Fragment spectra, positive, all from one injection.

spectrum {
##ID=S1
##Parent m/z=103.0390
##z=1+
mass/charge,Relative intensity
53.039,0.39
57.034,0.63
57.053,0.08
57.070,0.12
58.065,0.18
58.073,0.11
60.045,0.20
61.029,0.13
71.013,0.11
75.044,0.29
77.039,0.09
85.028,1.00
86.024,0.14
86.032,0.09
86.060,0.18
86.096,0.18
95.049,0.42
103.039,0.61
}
Neutral losses: H2O to 85.028, CO to 75.044, C2H2O to 61.029, CH2O2 to 57.034. Low-mass fragments fit 85.028 C4H5O2+, 75.044 C3H7O2+, 71.013 C3H3O2+, 61.029 C2H5O2+, 57.034 C3H5O+, 53.039 C4H5+. No formula scored well. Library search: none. Elutes at 0.1 min.

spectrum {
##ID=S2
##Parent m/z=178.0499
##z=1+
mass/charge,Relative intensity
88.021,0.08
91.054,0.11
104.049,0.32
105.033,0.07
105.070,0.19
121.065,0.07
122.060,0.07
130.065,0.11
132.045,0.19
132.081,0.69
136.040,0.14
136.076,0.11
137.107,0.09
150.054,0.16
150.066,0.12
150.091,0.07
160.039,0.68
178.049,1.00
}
Ion formula C9H8NO3+; adduct and structure open. Confidence 0.99. Elutes at 0.1 min.
Peak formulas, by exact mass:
178.049 C9H8NO3+ (precursor)
160.039 C9H6NO2+ (loss of H2O)
150.054 C8H8NO2+ (loss of CO)
136.040 C7H6NO2+ (loss of C2H2O)
132.045 C8H6NO+ (loss of CH2O2)
122.060 C7H8NO+ (loss of C2O2)
105.033 C7H5O+ (loss of C2H3NO2)
104.049 C7H6N+ (loss of C2H2O3)
91.054 C7H7+ (loss of C2HNO3)

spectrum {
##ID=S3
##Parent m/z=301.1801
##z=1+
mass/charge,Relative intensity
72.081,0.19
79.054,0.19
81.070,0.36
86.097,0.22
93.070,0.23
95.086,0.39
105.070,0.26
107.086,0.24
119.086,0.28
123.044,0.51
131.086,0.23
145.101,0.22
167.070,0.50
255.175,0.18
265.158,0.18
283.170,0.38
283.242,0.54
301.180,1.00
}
Neutral losses: H2O to 283.170, 2 H2O to 265.158, CH2O2 to 255.175. Low-mass fragments fit 145.101 C11H13+, 131.086 C10H11+, 123.044 C7H7O2+, 119.086 C9H11+, 107.086 C8H11+, 105.070 C8H9+, 95.086 C7H11+, 93.070 C7H9+, 86.097 C5H12N+, 81.070 C6H9+, 79.054 C6H7+, 72.081 C4H10N+. No formula scored well. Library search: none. Elutes at 0.2 min.

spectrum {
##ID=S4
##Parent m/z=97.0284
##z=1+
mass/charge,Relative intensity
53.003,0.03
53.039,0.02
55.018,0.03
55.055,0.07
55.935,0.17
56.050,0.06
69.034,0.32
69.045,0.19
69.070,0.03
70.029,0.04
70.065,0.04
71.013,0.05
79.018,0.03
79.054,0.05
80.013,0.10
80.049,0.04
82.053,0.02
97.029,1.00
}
Neutral losses: CO to 69.034, C2H2O to 55.018. Low-mass fragments fit 79.018 C5H3O+, 71.013 C3H3O2+, 69.034 C4H5O+, 55.018 C3H3O+. No formula scored well. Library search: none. Elutes at 0.2 min.

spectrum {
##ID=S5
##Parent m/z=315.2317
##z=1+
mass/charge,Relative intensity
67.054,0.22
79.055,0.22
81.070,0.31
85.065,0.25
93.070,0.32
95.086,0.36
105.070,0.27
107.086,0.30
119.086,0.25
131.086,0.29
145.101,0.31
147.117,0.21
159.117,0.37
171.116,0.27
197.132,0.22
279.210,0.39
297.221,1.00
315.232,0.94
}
Neutral losses: H2O to 297.221, 2 H2O to 279.210. Low-mass fragments fit 171.116 C13H15+, 159.117 C12H15+, 147.117 C11H15+, 145.101 C11H13+, 131.086 C10H11+, 119.086 C9H11+, 107.086 C8H11+, 105.070 C8H9+, 95.086 C7H11+, 93.070 C7H9+, 85.065 C5H9O+, 81.070 C6H9+, 79.055 C6H7+, 67.054 C5H7+. No formula scored well. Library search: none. Elutes at 0.1 min.

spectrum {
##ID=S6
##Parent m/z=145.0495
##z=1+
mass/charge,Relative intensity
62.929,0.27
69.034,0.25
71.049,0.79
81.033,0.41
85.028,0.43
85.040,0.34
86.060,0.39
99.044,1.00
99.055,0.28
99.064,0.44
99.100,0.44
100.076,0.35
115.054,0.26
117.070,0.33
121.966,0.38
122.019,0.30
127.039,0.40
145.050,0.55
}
Neutral losses: CH2O2 to 99.044, C2H4O2 to 85.028, CH2O2 + H2O to 81.033, C2H2O3 to 71.049. Low-mass fragments fit 127.039 C6H7O3+, 99.055 C4H7N2O+, 99.044 C5H7O2+, 85.040 C3H5N2O+, 85.028 C4H5O2+, 81.033 C5H5O+, 71.049 C4H7O+, 69.034 C4H5O+. No formula scored well. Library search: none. Elutes at 0.1 min.

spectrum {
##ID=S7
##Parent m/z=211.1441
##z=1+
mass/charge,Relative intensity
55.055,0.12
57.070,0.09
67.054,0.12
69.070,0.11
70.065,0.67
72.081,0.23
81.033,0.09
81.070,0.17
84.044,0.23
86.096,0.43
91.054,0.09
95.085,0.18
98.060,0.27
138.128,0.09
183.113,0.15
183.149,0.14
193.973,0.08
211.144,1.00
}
Ion C11H19N2O2+, likely [M+H]+ of C11H18N2O2; structure open. Confidence 0.87. Elutes at 0.1 min.
Peak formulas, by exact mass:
211.144 C11H19N2O2+ (precursor)
183.149 C10H19N2O+ (loss of CO)
183.113 C9H15N2O2+ (loss of C2H4)
138.128 C9H16N+ (loss of C2H3NO2)
98.060 C5H8NO+ (loss of C6H11NO)
95.085 C7H11+ (loss of C4H8N2O2)
91.054 C7H7+ (loss of C4H12N2O2)
86.096 C5H12N+ (loss of C6H7NO2)
84.044 C4H6NO+ (loss of C7H13NO)
81.070 C6H9+ (loss of C5H10N2O2)
81.033 C5H5O+ (loss of C6H14N2O)
72.081 C4H10N+ (loss of C7H9NO2)
70.065 C4H8N+ (loss of C7H11NO2)
69.070 C5H9+ (loss of C6H10N2O2)
67.054 C5H7+ (loss of C6H12N2O2)
57.070 C4H9+ (loss of C7H10N2O2)
55.055 C4H7+ (loss of C7H12N2O2)
Chance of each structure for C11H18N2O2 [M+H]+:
Cyclo(proline-leucine), CC(C)CC1NC(=O)C2CCCN2C1=O: 36%
not listed: 64%

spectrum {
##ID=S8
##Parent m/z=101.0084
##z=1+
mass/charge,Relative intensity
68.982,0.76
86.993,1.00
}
Reads as magnesium adduct ion (MgC2H5O3+). Confidence 0.76. Elutes at 0.3 min.

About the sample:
Organism or sample type: Mus musculus
Acquired on: Q Exactive
Study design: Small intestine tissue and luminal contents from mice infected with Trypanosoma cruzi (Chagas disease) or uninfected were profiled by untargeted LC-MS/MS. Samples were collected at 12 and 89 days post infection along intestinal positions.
Treatment: Trypanosoma cruzi infection
Material: small intestine contents
Method: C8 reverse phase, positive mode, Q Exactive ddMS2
Time: 12 days post infection
Dataset: Mice GIMap Small-Intestine Positive
